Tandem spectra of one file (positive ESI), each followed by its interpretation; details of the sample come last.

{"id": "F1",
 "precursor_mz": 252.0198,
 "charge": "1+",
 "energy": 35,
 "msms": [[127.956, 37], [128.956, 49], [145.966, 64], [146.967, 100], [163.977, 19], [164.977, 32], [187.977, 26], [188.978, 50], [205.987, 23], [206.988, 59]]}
Likely inorganic or metal-containing ion. Estimated probability 0.80. RT = 4.0 min

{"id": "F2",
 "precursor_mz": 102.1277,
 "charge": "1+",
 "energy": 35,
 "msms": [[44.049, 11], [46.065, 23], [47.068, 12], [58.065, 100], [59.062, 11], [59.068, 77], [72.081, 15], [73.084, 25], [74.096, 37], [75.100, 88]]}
Likely Triethylamine, CCN(CC)CC (C6H15N, [M+H]+). Some main peaks are unassigned, so the spectrum may be mixed. RT = 4.0 min

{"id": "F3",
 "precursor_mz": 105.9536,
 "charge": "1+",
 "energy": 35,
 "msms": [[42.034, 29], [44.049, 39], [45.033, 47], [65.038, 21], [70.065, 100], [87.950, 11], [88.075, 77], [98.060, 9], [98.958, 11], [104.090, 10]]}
No annotation. RT = 4.0 min

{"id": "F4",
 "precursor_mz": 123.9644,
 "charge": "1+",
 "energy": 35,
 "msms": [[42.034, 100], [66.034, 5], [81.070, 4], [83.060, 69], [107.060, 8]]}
No confident match or formula. The spectrum may be mixed. RT = 4.0 min

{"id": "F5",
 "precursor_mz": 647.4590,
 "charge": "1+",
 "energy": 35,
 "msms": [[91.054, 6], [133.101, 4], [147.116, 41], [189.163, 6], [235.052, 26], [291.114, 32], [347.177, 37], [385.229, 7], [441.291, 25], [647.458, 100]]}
[M+H]+ of C42H63O3P; a weak lead is Irgafos 168, CC(C)(C)c1ccc(OP(Oc2ccc(C(C)(C)C)cc2C(C)(C)C)Oc2ccc(C(C)(C)C)cc2C(C)(C)C)c(C(C)(C)C)c1 or something close to it. Likely class: Benzene and substituted derivatives. Estimated probability 0.61. RT = 4.0 min.
Possible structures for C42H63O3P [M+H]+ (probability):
Irgafos 168, CC(C)(C)c1ccc(OP(Oc2ccc(C(C)(C)C)cc2C(C)(C)C)Oc2ccc(C(C)(C)C)cc2C(C)(C)C)c(C(C)(C)C)c1 (0.43)
tris(3,5-ditert-butylphenyl) phosphite, CC(C)(C)c1cc(OP(Oc2cc(C(C)(C)C)cc(C(C)(C)C)c2)Oc2cc(C(C)(C)C)cc(C(C)(C)C)c2)cc(C(C)(C)C)c1 (0.04)
something else (0.53)
Peak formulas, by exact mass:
91.054 = C7H7+
133.101 = C10H13+
147.116 = C11H15+
189.163 = C14H21+
235.052 = C12H12O3P+
291.114 = C16H20O3P+
347.177 = C20H28O3P+
647.458 = precursor

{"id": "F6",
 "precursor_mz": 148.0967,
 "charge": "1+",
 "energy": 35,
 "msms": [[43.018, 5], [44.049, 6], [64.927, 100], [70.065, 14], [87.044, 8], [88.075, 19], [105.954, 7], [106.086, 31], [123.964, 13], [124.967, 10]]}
The ion is C6H14NO3+. Some main peaks are unassigned, so the spectrum may be mixed. The spectrum may be mixed. RT = 4.0 min

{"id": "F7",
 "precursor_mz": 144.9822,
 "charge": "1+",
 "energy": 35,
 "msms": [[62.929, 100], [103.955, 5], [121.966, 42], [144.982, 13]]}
Likely inorganic or metal-containing ion. Estimated probability 0.80. RT = 4.0 min

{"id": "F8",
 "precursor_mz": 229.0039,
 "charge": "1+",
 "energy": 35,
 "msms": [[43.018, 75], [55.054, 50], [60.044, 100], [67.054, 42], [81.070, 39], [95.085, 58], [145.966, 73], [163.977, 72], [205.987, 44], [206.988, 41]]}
No annotation. RT = 4.0 min

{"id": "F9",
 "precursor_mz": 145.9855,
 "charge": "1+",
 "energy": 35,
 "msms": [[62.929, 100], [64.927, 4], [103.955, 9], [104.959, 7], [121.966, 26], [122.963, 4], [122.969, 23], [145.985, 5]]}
Likely inorganic or metal-containing ion. Estimated probability 0.80. RT = 4.0 min

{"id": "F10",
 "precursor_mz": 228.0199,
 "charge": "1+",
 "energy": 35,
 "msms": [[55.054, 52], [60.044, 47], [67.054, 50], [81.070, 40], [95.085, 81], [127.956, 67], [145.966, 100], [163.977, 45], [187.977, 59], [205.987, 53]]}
Unknown. RT = 4.0 min

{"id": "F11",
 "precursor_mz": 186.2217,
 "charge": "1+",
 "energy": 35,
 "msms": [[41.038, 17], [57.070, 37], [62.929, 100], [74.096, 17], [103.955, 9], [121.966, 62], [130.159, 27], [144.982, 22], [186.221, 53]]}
The ion is C12H28N+. Some main peaks are unassigned, so the spectrum may be mixed. RT = 4.0 min

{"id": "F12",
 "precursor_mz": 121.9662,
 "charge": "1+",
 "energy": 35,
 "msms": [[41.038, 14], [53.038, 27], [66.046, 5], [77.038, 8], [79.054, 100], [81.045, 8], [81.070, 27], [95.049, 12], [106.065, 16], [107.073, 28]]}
No confident match or formula. The spectrum may be mixed. RT = 4.0 min

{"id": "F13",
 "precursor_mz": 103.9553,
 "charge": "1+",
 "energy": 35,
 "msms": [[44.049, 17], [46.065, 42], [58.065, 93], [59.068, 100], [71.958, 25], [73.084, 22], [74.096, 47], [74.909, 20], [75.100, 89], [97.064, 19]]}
Unknown. RT = 4.0 min

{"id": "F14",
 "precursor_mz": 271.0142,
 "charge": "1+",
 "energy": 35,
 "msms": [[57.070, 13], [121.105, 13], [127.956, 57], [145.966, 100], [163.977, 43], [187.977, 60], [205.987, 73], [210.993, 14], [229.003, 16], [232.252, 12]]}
Likely inorganic or metal-containing ion. Estimated probability 0.80. RT = 4.0 min

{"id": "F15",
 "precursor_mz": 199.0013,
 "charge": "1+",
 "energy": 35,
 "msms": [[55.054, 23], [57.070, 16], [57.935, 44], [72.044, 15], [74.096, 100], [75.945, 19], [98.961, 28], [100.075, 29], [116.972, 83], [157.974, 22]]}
Likely nickel adduct ion: NiC6H9N2O2+. Estimated probability 0.73. RT = 4.0 min

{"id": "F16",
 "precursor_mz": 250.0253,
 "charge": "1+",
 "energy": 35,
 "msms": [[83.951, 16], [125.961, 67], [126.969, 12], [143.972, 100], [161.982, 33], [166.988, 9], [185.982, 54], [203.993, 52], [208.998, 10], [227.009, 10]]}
Likely inorganic or metal-containing ion. Estimated probability 0.80. RT = 4.1 min

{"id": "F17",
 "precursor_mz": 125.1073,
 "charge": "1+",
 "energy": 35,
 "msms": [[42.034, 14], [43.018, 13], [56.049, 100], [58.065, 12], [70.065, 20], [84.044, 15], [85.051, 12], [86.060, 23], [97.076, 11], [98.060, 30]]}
Ion formula probably C7H13N2+. Estimated probability 0.77. RT = 4.1 min.
Peak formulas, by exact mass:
42.034 = C2H4N+
56.049 = C3H6N+
58.065 = C3H8N+
70.065 = C4H8N+
97.076 = C5H9N2+

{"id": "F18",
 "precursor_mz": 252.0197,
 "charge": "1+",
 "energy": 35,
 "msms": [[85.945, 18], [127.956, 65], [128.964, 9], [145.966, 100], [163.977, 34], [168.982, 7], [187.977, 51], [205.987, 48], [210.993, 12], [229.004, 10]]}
Likely inorganic or metal-containing ion. Estimated probability 0.80. RT = 4.1 min

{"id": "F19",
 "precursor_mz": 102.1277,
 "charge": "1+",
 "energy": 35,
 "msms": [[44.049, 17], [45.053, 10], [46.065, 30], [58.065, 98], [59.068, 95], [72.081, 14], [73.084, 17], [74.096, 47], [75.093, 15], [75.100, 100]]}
The ion is C6H16N+. Some main peaks are unassigned, so the spectrum may be mixed. RT = 4.1 min

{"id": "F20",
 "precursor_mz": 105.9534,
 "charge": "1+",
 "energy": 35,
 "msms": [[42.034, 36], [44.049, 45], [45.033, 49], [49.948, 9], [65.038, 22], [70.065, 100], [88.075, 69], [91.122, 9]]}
Unknown. The spectrum may be mixed. RT = 4.1 min

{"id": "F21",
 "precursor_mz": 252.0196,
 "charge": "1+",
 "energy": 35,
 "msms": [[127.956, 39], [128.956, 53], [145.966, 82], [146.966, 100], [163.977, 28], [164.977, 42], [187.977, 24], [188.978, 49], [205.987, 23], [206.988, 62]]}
Likely inorganic or metal-containing ion. Estimated probability 0.80. RT = 4.1 min

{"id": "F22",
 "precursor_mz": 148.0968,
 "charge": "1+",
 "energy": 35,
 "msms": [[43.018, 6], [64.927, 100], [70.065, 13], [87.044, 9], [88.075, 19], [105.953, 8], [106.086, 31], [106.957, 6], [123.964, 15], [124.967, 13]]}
The ion is C6H14NO3+. Some main peaks are unassigned, so the spectrum may be mixed. The spectrum may be mixed. RT = 4.1 min

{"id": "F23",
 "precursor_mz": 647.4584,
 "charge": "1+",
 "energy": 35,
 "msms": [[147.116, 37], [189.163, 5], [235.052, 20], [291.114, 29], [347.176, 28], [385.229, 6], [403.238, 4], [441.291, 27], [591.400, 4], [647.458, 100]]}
[M+H]+ of C42H63O3P; a weak lead is Irgafos 168, CC(C)(C)c1ccc(OP(Oc2ccc(C(C)(C)C)cc2C(C)(C)C)Oc2ccc(C(C)(C)C)cc2C(C)(C)C)c(C(C)(C)C)c1 or something close to it. Likely class: Benzene and substituted derivatives. Estimated probability 0.62. RT = 4.1 min.
Possible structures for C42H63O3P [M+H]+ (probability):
Irgafos 168, CC(C)(C)c1ccc(OP(Oc2ccc(C(C)(C)C)cc2C(C)(C)C)Oc2ccc(C(C)(C)C)cc2C(C)(C)C)c(C(C)(C)C)c1 (0.43)
tris(3,5-ditert-butylphenyl) phosphite, CC(C)(C)c1cc(OP(Oc2cc(C(C)(C)C)cc(C(C)(C)C)c2)Oc2cc(C(C)(C)C)cc(C(C)(C)C)c2)cc(C(C)(C)C)c1 (0.04)
something else (0.53)
Peak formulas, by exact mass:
147.116 = C11H15+
189.163 = C14H21+
235.052 = C12H12O3P+
291.114 = C16H20O3P+
347.176 = C20H28O3P+
403.238 = C24H36O3P+
647.458 = precursor

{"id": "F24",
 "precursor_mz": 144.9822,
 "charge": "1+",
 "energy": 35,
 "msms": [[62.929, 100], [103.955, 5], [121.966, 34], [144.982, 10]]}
Likely inorganic or metal-containing ion. Estimated probability 0.80. RT = 4.1 min

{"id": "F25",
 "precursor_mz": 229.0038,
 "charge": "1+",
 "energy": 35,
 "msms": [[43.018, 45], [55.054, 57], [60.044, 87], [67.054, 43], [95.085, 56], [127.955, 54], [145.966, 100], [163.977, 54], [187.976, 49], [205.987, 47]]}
Unknown. RT = 4.1 min

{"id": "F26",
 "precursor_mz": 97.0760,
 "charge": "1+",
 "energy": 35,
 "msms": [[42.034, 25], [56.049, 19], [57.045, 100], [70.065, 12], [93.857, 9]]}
Ion C5H9N2+, likely [M+H]+ of C5H8N2; structure open. Estimated probability 0.74. RT = 4.1 min.
Possible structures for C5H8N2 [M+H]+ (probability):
2-ethenyl-2,3-dihydro-1H-imidazole, C=CC1NC=CN1 (0.06)
2-(propan-2-ylideneamino)acetonitrile, CC(C)=NCC#N (0.05)
something else (0.89)
Peak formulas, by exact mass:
42.034 = C2H4N+
56.049 = C3H6N+
57.045 = C2H5N2+
70.065 = C4H8N+

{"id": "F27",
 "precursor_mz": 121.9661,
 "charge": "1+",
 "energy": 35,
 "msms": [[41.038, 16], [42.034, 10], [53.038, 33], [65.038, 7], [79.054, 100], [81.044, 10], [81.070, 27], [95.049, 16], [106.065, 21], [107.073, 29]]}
Unknown. The spectrum may be mixed. RT = 4.1 min

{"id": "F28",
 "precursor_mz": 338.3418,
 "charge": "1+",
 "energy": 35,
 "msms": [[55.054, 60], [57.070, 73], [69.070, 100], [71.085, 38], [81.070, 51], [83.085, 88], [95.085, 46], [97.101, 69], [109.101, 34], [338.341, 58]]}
Ion C22H44NO+, likely [M+H]+ of C22H43NO; structure open. Likely class: Fatty Acyls. Estimated probability 0.92. RT = 4.1 min.
Peak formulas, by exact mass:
55.054 = C4H7+
57.070 = C4H9+
69.070 = C5H9+
71.085 = C5H11+
81.070 = C6H9+
83.085 = C6H11+
95.085 = C7H11+
97.101 = C7H13+
109.101 = C8H13+
338.341 = precursor

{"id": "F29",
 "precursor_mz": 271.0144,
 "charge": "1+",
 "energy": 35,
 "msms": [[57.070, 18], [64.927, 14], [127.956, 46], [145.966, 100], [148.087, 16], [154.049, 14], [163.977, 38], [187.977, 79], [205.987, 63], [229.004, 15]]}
Likely inorganic or metal-containing ion. Estimated probability 0.80. RT = 4.1 min

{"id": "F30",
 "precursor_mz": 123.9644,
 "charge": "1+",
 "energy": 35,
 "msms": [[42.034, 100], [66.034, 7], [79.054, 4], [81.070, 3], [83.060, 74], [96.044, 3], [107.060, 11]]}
No confident match or formula. The spectrum may be mixed. RT = 4.1 min

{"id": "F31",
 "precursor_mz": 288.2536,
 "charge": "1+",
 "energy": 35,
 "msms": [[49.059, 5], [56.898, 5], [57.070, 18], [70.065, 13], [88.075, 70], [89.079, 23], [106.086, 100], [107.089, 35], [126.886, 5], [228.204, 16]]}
Ion C16H34NO3+, likely [M+H]+ of C16H33NO3; structure open. Likely class: Fatty Acyls. Estimated probability 0.97. RT = 4.2 min.
Possible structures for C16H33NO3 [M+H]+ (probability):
Lauryl diethanolamide, CCCCCCCCCCCC(=O)N(CCO)CCO (0.30)
something else (0.70)
Peak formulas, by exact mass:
57.070 = C4H9+
70.065 = C4H8N+
88.075 = C4H10NO+
106.086 = C4H12NO2+

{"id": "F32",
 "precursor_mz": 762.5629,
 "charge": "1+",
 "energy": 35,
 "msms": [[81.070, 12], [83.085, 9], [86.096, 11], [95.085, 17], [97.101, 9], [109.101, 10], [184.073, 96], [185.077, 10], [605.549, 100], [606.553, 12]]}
Tentatively the lipid PS O-35:1 (C41H80NO9P, [M+H]+). Estimated probability 0.55. RT = 4.2 min.
Peak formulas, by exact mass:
81.070 = C6H9+
83.085 = C6H11+
86.096 = C5H12N+
95.085 = C7H11+
97.101 = C7H13+
109.101 = C8H13+
184.073 = C5H15NO4P+
605.549 = C39H73O4+

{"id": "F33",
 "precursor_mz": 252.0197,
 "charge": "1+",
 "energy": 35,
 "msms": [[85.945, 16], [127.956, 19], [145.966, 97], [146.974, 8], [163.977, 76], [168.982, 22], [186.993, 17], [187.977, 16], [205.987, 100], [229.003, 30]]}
Likely inorganic or metal-containing ion. Estimated probability 0.80. RT = 4.2 min

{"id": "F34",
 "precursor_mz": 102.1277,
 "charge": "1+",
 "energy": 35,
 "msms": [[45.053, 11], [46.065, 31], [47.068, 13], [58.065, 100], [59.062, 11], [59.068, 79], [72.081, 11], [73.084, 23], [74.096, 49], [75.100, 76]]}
Likely Triethylamine, CCN(CC)CC (C6H15N, [M+H]+). Some main peaks are unassigned, so the spectrum may be mixed. RT = 4.2 min

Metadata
Species: Homo sapiens
MS platform: Thermo Orbitrap Fusion Lumos Tribrid
This injection: health: leukemia, short-term responder to CD19 CAR T therapy; treatment: rapamycin (mTOR inhibitor); method: HILIC positive mode; material: CAR-T cells; outcome: Short term responders
Data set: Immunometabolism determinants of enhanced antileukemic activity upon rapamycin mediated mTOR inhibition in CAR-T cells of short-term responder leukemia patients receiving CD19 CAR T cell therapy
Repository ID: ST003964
